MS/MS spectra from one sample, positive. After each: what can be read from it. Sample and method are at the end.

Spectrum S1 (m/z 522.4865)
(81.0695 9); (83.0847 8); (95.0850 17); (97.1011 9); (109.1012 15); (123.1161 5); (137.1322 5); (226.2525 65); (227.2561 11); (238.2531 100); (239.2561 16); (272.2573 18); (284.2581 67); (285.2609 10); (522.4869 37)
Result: Formula candidates: C33H64NO3+ (score 0.85, explains 83%). If right, neutral C33H63NO3, [M+H]+. Under C33H64NO3+: main product ions: 284.2581 C17H34NO2+, 272.2573 C16H34NO2+, 238.2531 C16H32N+, 226.2525 C15H32N+, 137.1322 C10H17+, 123.1161 C9H15+, 109.1012 C8H13+, 97.1011 C7H13+, 95.0850 C7H11+, 83.0847 C6H11+, 81.0695 C6H9+. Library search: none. Observed at 21.1 min.

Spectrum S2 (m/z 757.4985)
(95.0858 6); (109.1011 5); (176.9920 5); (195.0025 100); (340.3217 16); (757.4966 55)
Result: Ion formula probably C39H75NaO10P+. Observed at 19.2 min.
Peak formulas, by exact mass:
- 757.4966 precursor
- 195.0025 C3H9NaO6P+
- 176.9920 C3H7NaO5P+
- 109.1011 C8H13+
- 95.0858 C7H11+

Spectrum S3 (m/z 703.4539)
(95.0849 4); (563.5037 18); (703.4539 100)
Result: Ion formula probably C42H64NaO7+. This ion alone may not settle the call. Observed at 20.4 min.

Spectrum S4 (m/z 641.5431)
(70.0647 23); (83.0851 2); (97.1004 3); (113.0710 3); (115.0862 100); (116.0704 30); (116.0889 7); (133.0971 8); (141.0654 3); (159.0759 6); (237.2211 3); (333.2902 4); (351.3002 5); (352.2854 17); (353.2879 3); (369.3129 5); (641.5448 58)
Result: Ion C37H73N2O6+, likely [M+H]+ of C37H72N2O6; structure open. Likely class: Carboxylic acids and derivatives. Confidence 0.84. Observed at 21.7 min.
Peak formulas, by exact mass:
- 641.5448 precursor
- 369.3129 C21H41N2O3+
- 352.2854 C21H38NO3+
- 351.3002 C21H39N2O2+
- 333.2902 C21H37N2O+
- 159.0759 C6H11N2O3+
- 133.0971 C5H13N2O2+
- 116.0704 C5H10NO2+
- 115.0862 C5H11N2O+
- 70.0647 C4H8N+

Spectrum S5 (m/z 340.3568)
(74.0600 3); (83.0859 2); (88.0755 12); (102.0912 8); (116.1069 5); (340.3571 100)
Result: [M+H]+ of C22H45NO; a weak lead is Docosanamide, CCCCCCCCCCCCCCCCCCCCCC(N)=O or something close to it. Likely class: Fatty Acyls. Confidence 0.69. Observed at 19.1 min.
Ranked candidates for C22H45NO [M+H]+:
- Docosanamide, CCCCCCCCCCCCCCCCCCCCCC(N)=O, p=0.69
- amylamine-C17:0, CCCCCCCCCCCCCCCCC(=O)NCCCCC, p=0.03
- not listed, p=0.28
Peak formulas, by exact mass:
- 340.3571 precursor
- 116.1069 C6H14NO+
- 102.0912 C5H12NO+
- 88.0755 C4H10NO+
- 83.0859 C6H11+
- 74.0600 C3H8NO+

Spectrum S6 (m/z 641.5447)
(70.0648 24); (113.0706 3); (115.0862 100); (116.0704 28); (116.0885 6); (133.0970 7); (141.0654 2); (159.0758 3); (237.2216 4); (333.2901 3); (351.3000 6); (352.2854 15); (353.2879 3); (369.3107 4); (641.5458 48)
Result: Ion C37H73N2O6+, likely [M+H]+ of C37H72N2O6; structure open. Likely class: Carboxylic acids and derivatives. Confidence 0.83. Observed at 20.7 min.
Peak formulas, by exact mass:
- 641.5458 precursor
- 352.2854 C21H38NO3+
- 351.3000 C21H39N2O2+
- 133.0970 C5H13N2O2+
- 116.0704 C5H10NO2+
- 115.0862 C5H11N2O+
- 70.0648 C4H8N+

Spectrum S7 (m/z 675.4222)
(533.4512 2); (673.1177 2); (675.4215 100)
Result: Ion formula probably C40H60NaO7+. A better scan would help confirm this. Observed at 19.3 min.

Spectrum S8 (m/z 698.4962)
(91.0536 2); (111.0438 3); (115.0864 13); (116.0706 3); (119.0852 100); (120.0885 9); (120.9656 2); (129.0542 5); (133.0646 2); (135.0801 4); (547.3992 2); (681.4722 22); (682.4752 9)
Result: Ion C42H68NO7+, likely [M+NH4]+ of C42H64O7; structure open. Confidence 0.72. Observed at 20.3 min.
Ranked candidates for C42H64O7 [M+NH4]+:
- CCCCCCCCCCCCCCCCCC(=O)OCC(O)C1OC(c2ccc(C)c(C)c2)OC2COC(c3ccc(C)c(C)c3)OC21, p=0.33
- not listed, p=0.67
Peak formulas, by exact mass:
- 681.4722 C42H65O7+ loss of NH3
- 129.0542 C6H9O3+
- 119.0852 C9H11+

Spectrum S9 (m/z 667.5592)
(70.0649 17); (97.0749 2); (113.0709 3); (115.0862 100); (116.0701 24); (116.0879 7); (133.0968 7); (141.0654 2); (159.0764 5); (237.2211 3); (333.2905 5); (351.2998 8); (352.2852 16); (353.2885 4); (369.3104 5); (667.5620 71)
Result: Ion C39H75N2O6+, likely [M+H]+ of C39H74N2O6; structure open. Likely class: Carboxylic acids and derivatives. Confidence 0.88. Observed at 21.0 min.
Ranked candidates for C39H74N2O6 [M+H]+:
- CCCCCCC=CCCCCCCCC(O)CC(=O)OC(CCCCCCCCCCCCC)CC(=O)NC(CCCN)C(=O)O (in silico), p=0.11
- not listed, p=0.89
Peak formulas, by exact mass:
- 667.5620 precursor
- 369.3104 C21H41N2O3+
- 352.2852 C21H38NO3+
- 351.2998 C21H39N2O2+
- 333.2905 C21H37N2O+
- 159.0764 C6H11N2O3+
- 133.0968 C5H13N2O2+
- 116.0701 C5H10NO2+
- 115.0862 C5H11N2O+
- 70.0649 C4H8N+

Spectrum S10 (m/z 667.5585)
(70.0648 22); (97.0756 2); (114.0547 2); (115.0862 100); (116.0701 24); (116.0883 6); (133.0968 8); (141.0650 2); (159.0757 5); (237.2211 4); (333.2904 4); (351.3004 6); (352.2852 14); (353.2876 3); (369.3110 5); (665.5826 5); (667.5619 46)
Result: Ion C39H75N2O6+, likely [M+H]+ of C39H74N2O6; structure open. Confidence 0.88. Observed at 22.3 min.
Ranked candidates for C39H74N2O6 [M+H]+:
- CCCCCCC=CCCCCCCCC(O)CC(=O)OC(CCCCCCCCCCCCC)CC(=O)NC(CCCN)C(=O)O (in silico), p=0.11
- not listed, p=0.89
Peak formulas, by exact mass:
- 667.5619 precursor
- 369.3110 C21H41N2O3+
- 352.2852 C21H38NO3+
- 351.3004 C21H39N2O2+
- 333.2904 C21H37N2O+
- 237.2211 C16H29O+
- 159.0757 C6H11N2O3+
- 133.0968 C5H13N2O2+
- 116.0701 C5H10NO2+
- 115.0862 C5H11N2O+
- 70.0648 C4H8N+

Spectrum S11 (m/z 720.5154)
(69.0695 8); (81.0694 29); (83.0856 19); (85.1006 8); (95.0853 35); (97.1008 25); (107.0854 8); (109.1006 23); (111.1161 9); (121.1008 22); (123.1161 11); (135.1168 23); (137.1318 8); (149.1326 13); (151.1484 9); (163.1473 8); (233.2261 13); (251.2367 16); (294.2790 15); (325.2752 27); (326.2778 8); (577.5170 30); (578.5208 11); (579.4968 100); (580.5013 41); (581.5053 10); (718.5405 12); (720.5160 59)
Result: Tentatively the lipid PE 33:1;O (C38H74NO9P, [M+H]+). Confidence 0.88. Observed at 19.9 min.
Peak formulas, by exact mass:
- 720.5160 precursor
- 579.4968 C36H67O5+
- 577.5170 C37H69O4+
- 325.2752 C20H37O3+
- 294.2790 C19H36NO+
- 251.2367 C17H31O+
- 233.2261 C17H29+
- 163.1473 C12H19+
- 151.1484 C11H19+
- 149.1326 C11H17+
- 137.1318 C10H17+
- 135.1168 C10H15+
- 123.1161 C9H15+
- 121.1008 C9H13+
- 111.1161 C8H15+
- 109.1006 C8H13+
- 107.0854 C8H11+
- 97.1008 C7H13+
- 95.0853 C7H11+
- 85.1006 C6H13+
- 83.0856 C6H11+
- 81.0694 C6H9+
- 69.0695 C5H9+

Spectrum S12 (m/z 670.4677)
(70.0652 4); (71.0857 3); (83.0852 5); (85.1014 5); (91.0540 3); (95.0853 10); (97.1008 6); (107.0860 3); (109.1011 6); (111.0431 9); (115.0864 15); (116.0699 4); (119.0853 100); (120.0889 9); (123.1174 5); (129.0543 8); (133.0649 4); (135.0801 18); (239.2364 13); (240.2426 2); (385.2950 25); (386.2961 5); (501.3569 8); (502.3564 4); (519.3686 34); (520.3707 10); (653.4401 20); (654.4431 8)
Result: Ion formula probably C40H64NO7+. Confidence 0.70. Observed at 19.3 min.
Ranked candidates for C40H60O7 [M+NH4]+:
- CCCCCCCCCCCCCCCC(=O)OCC(O)C1OC(c2ccc(C)c(C)c2)OC2COC(c3ccc(C)c(C)c3)OC21 (in silico), p=0.11
- CCCCCCCCCCCCCCCC(=O)OC(CO)C1OC(c2ccc(C)c(C)c2)OC2COC(c3ccc(C)c(C)c3)OC21 (in silico), p=0.03
- not listed, p=0.86
Peak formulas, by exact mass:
- 653.4401 C40H61O7+ loss of NH3
- 519.3686 C31H51O6+
- 501.3569 C31H49O5+
- 385.2950 C22H41O5+
- 239.2364 C16H31O+
- 135.0801 C9H11O+
- 133.0649 C9H9O+
- 129.0543 C6H9O3+
- 123.1174 C9H15+
- 119.0853 C9H11+
- 111.0431 C6H7O2+
- 109.1011 C8H13+
- 97.1008 C7H13+
- 95.0853 C7H11+
- 85.1014 C6H13+
- 83.0852 C6H11+

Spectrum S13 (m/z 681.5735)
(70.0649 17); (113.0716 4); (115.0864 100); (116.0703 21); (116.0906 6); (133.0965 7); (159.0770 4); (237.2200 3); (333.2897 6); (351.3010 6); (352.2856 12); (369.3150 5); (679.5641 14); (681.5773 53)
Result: [M+H]+ of C40H76N2O6; a weak lead is CCCCCCCCCCCCCC(CC(=O)NC(CCCN)C(=O)O)OC(=O)CC(O)CCCCCCCC1CC1CCCCCC or something close to it. Likely class: Carboxylic acids and derivatives. Confidence 0.53. Observed at 22.8 min.
Ranked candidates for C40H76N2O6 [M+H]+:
- CCCCCCCCCCCCCC(CC(=O)NC(CCCN)C(=O)O)OC(=O)C(O)CCCCCCCCC1CC1CCCCCC, p=0.30
- CCCCCCCCCCCCCC(CC(=O)NC(CCCN)C(=O)O)OC(=O)CC(O)CCCCCCCC1CC1CCCCCC, p=0.30
- not listed, p=0.40
Peak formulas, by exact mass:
- 681.5773 precursor
- 369.3150 C26H41O+
- 352.2856 C21H38NO3+
- 351.3010 C21H39N2O2+
- 333.2897 C21H37N2O+
- 133.0965 C5H13N2O2+
- 116.0703 C5H10NO2+
- 115.0864 C5H11N2O+
- 70.0649 C4H8N+

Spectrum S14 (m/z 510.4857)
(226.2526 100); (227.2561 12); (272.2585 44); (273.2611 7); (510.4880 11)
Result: [M+H]+ of C32H63NO3; probably 2-(hexadecanoylamino)hexadecanoic acid, CCCCCCCCCCCCCCCC(=O)NC(CCCCCCCCCCCCCC)C(=O)O or a near isomer. Confidence 0.79. Observed at 21.5 min.
Ranked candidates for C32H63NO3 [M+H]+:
- 2-(hexadecanoylamino)hexadecanoic acid, CCCCCCCCCCCCCCCC(=O)NC(CCCCCCCCCCCCCC)C(=O)O, p=0.79
- not listed, p=0.21
Peak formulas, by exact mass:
- 510.4880 precursor
- 272.2585 C16H34NO2+
- 226.2526 C15H32N+

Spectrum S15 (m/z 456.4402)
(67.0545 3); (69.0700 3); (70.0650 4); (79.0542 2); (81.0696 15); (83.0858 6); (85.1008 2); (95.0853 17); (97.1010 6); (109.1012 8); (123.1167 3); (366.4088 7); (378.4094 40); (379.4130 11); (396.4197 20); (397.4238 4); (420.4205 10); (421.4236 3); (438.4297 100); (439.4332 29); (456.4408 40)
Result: Probably Cer 28:0;O2, C28H57NO3, as [M+H]+. Confidence 0.85. Observed at 19.3 min.
Peak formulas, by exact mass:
- 456.4408 precursor
- 438.4297 C28H56NO2+ loss of H2O
- 420.4205 C28H54NO+ loss of 2 H2O
- 396.4197 C26H54NO+ loss of C2H4O2
- 378.4094 C26H52N+ loss of C2H6O3
- 366.4088 C25H52N+ loss of C3H6O3
- 109.1012 C8H13+
- 97.1010 C7H13+
- 95.0853 C7H11+
- 83.0858 C6H11+
- 81.0696 C6H9+
- 70.0650 C4H8N+

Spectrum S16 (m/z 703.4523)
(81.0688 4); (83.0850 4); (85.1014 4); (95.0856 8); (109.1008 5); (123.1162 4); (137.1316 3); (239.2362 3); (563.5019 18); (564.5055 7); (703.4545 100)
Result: Ion C42H64NaO7+, likely [M+Na]+ of C42H64O7; structure open. This ion alone may not settle the call. Confidence 0.75. Observed at 20.1 min.
Peak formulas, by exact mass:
- 703.4545 precursor
- 239.2362 C16H31O+
- 137.1316 C10H17+
- 123.1162 C9H15+
- 109.1008 C8H13+
- 95.0856 C7H11+
- 85.1014 C6H13+
- 83.0850 C6H11+
- 81.0688 C6H9+

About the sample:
Source: Burkholderia
Instrument: impact
Medium: LB
Project: Burkholderia trimethoprim LB
